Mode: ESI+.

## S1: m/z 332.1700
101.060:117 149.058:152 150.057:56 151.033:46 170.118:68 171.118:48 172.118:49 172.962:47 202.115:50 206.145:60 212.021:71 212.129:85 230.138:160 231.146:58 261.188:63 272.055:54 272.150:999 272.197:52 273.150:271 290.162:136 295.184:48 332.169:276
Best ion formula, uncertain: C15H26NO7+. It comes off at 3.6 min.
Structure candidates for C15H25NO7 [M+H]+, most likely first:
- CC(=O)OC(C)CN(CC(C)OC(C)=O)C(=O)C(C)OC(C)=O, p=0.20
- CC(=O)OCCCNC(=O)C(OC(C)=O)C(C)(C)COC(C)=O, p=0.12
- something else, p=0.68
Assigned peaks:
- 101.060 C5H9O2+
- 170.118 C9H16NO2+
- 212.129 C11H18NO3+
- 230.138 C11H20NO4+
- 272.150 C13H22NO5+ (loss of C2H4O2)
- 290.162 C13H24NO6+ (loss of C2H2O)
- 332.169 C15H26NO7+ precursor

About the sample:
Organism or sample type: Homo sapiens
Acquired on: maXis
Study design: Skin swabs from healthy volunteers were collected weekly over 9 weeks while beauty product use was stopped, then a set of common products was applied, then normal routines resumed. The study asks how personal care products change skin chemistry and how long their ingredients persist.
Treatment: personal products resumed
Clinical group: healthy
Material: skin swab, Armpit
Time: week 9
Method: C18 positive ESI, maXis Q-TOF
Project: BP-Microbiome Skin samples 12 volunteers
